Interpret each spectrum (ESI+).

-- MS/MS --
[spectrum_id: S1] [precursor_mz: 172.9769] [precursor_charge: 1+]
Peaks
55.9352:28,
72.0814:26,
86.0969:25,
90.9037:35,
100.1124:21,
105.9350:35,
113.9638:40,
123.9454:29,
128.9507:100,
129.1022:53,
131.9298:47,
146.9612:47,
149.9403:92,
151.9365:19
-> Reads as inorganic or metal-containing ion. Retention time: 0.3 min.

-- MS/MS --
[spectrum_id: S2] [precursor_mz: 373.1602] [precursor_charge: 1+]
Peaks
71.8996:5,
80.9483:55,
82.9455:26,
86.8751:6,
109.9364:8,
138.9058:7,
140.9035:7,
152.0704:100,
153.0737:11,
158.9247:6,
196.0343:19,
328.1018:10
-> Precursor loses C2H7N to 328.1018. Small ions: 152.0704 C8H10NO2+. Retention time: 0.4 min.

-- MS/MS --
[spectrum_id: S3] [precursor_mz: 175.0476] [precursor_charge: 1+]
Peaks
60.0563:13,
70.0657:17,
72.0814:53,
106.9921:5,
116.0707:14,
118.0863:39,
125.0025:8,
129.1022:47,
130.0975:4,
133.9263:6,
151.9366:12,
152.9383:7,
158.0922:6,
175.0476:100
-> Tentative composition C7H8N2NaO2+. This ion alone may not settle the call. Some main peaks are unassigned, so the spectrum may be mixed. Retention time: 0.4 min.

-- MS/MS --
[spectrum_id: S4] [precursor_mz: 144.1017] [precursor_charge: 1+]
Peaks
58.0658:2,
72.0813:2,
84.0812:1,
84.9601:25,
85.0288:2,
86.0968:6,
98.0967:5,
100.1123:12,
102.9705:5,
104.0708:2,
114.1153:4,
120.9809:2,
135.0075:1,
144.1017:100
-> Composition C7H14NO2+; not identified further. Retention time: 0.3 min.

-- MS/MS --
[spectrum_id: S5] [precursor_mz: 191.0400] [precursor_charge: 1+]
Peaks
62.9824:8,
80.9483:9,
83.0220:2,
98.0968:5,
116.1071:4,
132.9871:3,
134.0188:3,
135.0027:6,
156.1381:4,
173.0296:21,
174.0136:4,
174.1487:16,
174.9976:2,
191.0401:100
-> Precursor loses NH3 to 174.0136, H2O to 173.0296. Retention time: 0.3 min.

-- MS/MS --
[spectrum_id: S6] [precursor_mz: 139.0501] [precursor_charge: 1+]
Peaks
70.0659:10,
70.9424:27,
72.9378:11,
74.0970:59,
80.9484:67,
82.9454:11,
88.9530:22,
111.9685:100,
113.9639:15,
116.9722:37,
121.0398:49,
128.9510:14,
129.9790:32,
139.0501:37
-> Likely formula C6H6N2O2 ([M+H]+, ion C6H7N2O2+). Some main peaks are unassigned, so the spectrum may be mixed. Retention time: 0.3 min.

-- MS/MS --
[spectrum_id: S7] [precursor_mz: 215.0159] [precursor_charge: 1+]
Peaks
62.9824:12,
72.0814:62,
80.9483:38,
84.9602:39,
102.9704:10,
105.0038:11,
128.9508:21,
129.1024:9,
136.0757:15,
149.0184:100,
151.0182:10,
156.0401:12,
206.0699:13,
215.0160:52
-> Tentative composition C6H8NaO7+. A better scan would help confirm this. Some main peaks are unassigned, so the spectrum may be mixed. Retention time: 0.3 min.

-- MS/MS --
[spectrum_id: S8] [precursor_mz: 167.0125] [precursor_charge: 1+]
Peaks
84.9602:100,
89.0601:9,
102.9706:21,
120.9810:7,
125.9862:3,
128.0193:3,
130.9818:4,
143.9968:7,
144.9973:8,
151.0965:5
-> Reads as inorganic or metal-containing ion. Retention time: 0.4 min.

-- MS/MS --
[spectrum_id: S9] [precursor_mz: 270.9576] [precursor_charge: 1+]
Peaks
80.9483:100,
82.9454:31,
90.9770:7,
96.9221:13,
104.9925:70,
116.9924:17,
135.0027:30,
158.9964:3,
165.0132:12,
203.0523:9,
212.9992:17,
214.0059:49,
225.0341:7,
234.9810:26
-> Reads as inorganic or metal-containing ion. A better scan would help confirm this. Retention time: 0.3 min.

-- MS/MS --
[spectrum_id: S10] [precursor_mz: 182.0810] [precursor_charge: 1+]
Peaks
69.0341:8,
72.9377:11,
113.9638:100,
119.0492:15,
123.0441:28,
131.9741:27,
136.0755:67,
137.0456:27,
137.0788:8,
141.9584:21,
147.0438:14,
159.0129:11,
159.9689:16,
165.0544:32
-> Composition C9H12NO3+; not identified further. Some main peaks are unassigned, so the spectrum may be mixed. Retention time: 0.3 min.

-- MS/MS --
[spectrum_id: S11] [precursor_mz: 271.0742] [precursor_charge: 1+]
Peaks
80.9485:5,
140.0163:100 "C6H6NOS+ loss of C5H9NO3",
141.0197:9,
142.0121:5,
145.8288:3,
166.0321:6 "C8H8NOS+ loss of C3H7NO3",
182.0269:65 "C8H8NO2S+ (piece *Sc1cc(NC(C)=O)ccc1O)",
183.0306:7,
184.0236:4,
208.0424:34 "C10H10NO2S+ loss of CH5NO2",
241.2145:3,
254.0483:9 "C11H12NO4S+ loss of NH3",
262.2806:3,
271.0746:5 "precursor"
-> Likely 3-(Cystein-S-yl)paracetamol, CC(=O)Nc1ccc(O)c(SCC(N)C(=O)O)c1 (C11H14N2O4S, [M+H]+). Likely class: Carboxylic acids and derivatives. Retention time: 0.5 min.
Candidates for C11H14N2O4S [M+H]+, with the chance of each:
  75% 3-(Cystein-S-yl)paracetamol, CC(=O)Nc1ccc(O)c(SCC(N)C(=O)O)c1
  25% none of these

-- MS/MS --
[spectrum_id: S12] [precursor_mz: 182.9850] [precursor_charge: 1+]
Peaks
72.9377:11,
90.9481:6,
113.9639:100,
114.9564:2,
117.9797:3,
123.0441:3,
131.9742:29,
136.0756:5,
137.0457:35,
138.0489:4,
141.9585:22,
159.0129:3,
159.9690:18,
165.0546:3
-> Reads as inorganic or metal-containing ion. Retention time: 0.3 min.

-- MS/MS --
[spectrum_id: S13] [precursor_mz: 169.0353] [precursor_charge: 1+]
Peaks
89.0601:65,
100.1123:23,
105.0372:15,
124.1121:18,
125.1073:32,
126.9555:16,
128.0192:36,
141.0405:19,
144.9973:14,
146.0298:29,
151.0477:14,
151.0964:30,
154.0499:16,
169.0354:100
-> Composition C5H5N4O3+; not identified further. A better scan would help confirm this. Some main peaks are unassigned, so the spectrum may be mixed. Retention time: 0.4 min.

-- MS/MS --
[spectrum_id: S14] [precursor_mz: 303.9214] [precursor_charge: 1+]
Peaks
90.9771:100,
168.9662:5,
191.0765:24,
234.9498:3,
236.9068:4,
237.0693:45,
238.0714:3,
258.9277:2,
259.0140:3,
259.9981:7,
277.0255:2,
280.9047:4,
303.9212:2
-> Reads as inorganic or metal-containing ion. Retention time: 0.2 min.

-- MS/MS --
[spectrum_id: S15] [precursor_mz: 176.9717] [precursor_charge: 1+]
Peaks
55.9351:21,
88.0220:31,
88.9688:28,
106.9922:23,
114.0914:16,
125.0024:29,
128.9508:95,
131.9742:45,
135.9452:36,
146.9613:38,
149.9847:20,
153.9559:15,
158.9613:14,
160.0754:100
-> Likely iron adduct ion: FeC3H7NO4+. Retention time: 0.5 min.

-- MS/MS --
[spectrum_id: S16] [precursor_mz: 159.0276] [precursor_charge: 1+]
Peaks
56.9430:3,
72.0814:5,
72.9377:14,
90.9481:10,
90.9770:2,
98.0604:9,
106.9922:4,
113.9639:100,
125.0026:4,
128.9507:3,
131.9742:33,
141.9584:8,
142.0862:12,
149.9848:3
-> Reads as inorganic or metal-containing ion. A better scan would help confirm this. Retention time: 0.3 min.

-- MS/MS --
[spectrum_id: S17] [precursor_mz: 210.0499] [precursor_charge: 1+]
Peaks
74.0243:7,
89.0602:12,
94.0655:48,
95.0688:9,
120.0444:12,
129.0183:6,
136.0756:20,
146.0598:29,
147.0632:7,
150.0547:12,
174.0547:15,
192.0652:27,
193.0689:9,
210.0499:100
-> Small ions: 129.0183 C5H5O4+. Retention time: 0.5 min.

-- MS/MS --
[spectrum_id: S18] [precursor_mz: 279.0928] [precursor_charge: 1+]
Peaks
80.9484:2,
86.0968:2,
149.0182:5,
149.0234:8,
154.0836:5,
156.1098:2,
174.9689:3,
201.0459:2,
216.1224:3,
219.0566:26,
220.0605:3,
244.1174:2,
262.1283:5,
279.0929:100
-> Tentative composition C18H16OP+. A better scan would help confirm this. Retention time: 0.3 min.

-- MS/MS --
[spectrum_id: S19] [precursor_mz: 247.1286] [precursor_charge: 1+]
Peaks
72.0814:100 "C4H10N+ loss of C6H9NO5",
80.9483:12,
84.0449:42 "C4H6NO+ loss of C6H13NO4",
118.0864:71 "C5H12NO2+ loss of C5H7NO3",
124.0870:52,
130.0500:22 "C5H8NO3+ loss of C5H11NO2",
152.0706:24 "C8H10NO2+ loss of C2H9NO3",
156.1018:7 "C8H14NO2+ loss of C2H5NO3",
184.0966:19 "C9H14NO3+ loss of CH5NO2",
191.0395:7,
224.9271:20,
230.1024:17 "C10H16NO5+ loss of NH3",
232.0273:12,
247.1289:29 "precursor"
-> Tentatively gamma-glutamylvaline, CC(C)C(NC(=O)CCC(N)C(=O)O)C(=O)O (C10H18N2O5, [M+H]+). Likely class: Carboxylic acids and derivatives. Retention time: 0.5 min.
Candidates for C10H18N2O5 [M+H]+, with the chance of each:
  67% gamma-glutamylvaline, CC(C)C(NC(=O)CCC(N)C(=O)O)C(=O)O
  4% 2-amino-5-[[(1S)-1-carboxybutyl]amino]-5-oxopentanoic acid, CCCC(NC(=O)CCC(N)C(=O)O)C(=O)O
  29% none of these

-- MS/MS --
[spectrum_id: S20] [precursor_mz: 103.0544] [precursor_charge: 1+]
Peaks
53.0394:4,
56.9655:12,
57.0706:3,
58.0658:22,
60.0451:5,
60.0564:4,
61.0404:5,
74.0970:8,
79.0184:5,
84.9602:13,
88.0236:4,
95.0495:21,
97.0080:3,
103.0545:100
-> Tentative composition C8H7+. The call may need more than this one scan. Retention time: 0.5 min.

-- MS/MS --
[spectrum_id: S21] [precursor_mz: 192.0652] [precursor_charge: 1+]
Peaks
94.0655:36 "C6H8N+ loss of C4H2O3",
99.0082:17 "C4H3O3+ loss of C6H7N",
107.9603:14,
128.0192:36,
129.0188:13,
132.0445:11 "C8H6NO+ loss of C2H4O2",
135.0441:16 "C8H7O2+ loss of C2H3NO",
141.9705:14,
146.0598:100 "C9H8NO+ loss of CH2O2",
147.0637:13,
150.0550:23 "C8H8NO2+ loss of C2H2O",
170.9731:18,
174.0547:44 "C10H8NO2+ loss of H2O",
192.0650:13 "precursor"
-> Tentatively 4-anilino-4-oxobut-2-enoic acid, O=C(O)C=CC(=O)Nc1ccccc1 (C10H9NO3, [M+H]+). Retention time: 0.5 min.
Candidates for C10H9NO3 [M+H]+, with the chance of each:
  69% 4-anilino-4-oxobut-2-enoic acid, O=C(O)C=CC(=O)Nc1ccccc1
  31% none of these

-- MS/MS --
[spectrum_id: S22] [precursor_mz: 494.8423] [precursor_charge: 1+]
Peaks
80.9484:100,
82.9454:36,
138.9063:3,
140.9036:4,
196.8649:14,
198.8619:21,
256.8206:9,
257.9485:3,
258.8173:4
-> Reads as inorganic or metal-containing ion. Retention time: 0.3 min.

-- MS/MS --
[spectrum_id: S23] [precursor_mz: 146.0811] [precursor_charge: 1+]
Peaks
61.0113:6,
84.0449:76 "C4H6NO+ loss of C2H6O2",
84.0812:17 "C5H10N+ loss of CH2O3",
86.0605:100 "C4H8NO+ (piece *CCNC(C)=O)",
87.0445:7 "C4H7O2+ (piece *CCCC(=O)O)",
87.0638:6,
100.1124:19,
101.0712:4,
101.1156:4,
102.0552:10 "C4H8NO2+ loss of C2H4O",
123.9644:3,
128.0191:4,
130.0498:69 "C5H8NO3+ loss of CH4",
130.0862:8
-> Likely 4-acetamidobutanoate, CC(=O)NCCCC(=O)O (C6H11NO3, [M+H]+). Likely class: Carboxylic acids and derivatives. Retention time: 0.4 min.
Candidates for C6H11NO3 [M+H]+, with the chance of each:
  83% 4-acetamidobutanoate, CC(=O)NCCCC(=O)O
  17% none of these

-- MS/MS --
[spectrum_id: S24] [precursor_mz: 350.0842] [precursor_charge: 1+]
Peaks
73.0010:2,
76.0831:2,
80.9484:7,
91.0718:2,
99.8950:2,
169.0770:2,
174.0525:100 "C8H9NNaO2+ loss of C6H8O6",
175.0559:11,
245.0615:3,
310.8997:2,
350.0842:34 "precursor"
-> [M+Na]+ of C14H17NO8; probably Acetaminophen glucuronide, CC(=O)Nc1ccc(OC2OC(C(=O)O)C(O)C(O)C2O)cc1 or a near isomer. Likely class: Organooxygen compounds. Retention time: 0.4 min.
Candidates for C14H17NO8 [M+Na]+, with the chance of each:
  74% Acetaminophen glucuronide, CC(=O)Nc1ccc(OC2OC(C(=O)O)C(O)C(O)C2O)cc1
  6% CC(=O)Nc1ccccc1OC1OC(C(=O)O)C(O)C(O)C1O
  20% none of these

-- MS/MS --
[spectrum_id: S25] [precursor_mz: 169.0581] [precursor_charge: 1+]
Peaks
96.0685:11,
97.0763:6,
109.0762:30,
124.0369:5 "C4H7NNaO2+ loss of CH3NO",
124.0869:100,
125.0709:5,
125.1073:6,
126.1025:8,
141.0405:5,
147.0249:3,
151.0476:88 "C5H8N2NaO2+ loss of H2O",
152.0316:39 "C5H7NNaO3+ loss of NH3",
152.0509:6,
169.0581:11 "precursor"
-> Composition C5H10N2NaO3+; not identified further. Likely class: Carboxylic acids and derivatives. Retention time: 0.3 min.

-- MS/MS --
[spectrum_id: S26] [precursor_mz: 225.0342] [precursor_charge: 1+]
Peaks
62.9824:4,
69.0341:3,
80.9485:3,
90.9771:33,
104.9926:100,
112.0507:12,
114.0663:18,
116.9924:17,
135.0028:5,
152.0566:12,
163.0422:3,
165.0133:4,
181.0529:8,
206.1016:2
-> Ranked ion formulas (unconfirmed): C7H14O4PS+, score 0.28. Retention time: 0.3 min.

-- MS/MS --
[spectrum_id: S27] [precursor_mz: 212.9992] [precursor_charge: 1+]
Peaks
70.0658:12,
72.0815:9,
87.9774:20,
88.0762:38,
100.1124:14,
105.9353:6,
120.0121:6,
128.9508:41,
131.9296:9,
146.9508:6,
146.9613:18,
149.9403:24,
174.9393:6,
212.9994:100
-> Reads as inorganic or metal-containing ion. Retention time: 0.3 min.

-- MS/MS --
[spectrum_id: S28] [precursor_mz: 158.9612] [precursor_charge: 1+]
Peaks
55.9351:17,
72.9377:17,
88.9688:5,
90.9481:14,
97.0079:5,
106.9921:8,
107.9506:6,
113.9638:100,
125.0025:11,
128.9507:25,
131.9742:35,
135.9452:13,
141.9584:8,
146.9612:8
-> Reads as inorganic or metal-containing ion. Retention time: 0.5 min.

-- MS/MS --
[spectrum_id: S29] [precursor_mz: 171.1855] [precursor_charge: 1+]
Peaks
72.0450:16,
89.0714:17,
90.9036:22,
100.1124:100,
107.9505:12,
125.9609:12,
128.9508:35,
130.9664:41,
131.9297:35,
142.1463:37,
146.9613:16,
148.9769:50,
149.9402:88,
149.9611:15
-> Likely formula C10H22N2 ([M+H]+, ion C10H23N2+). Some main peaks are unassigned, so the spectrum may be mixed. Retention time: 0.5 min.

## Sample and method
Sample origin: Homo sapiens
Instrument: Q Exactive
This injection: material: blood plasma
Data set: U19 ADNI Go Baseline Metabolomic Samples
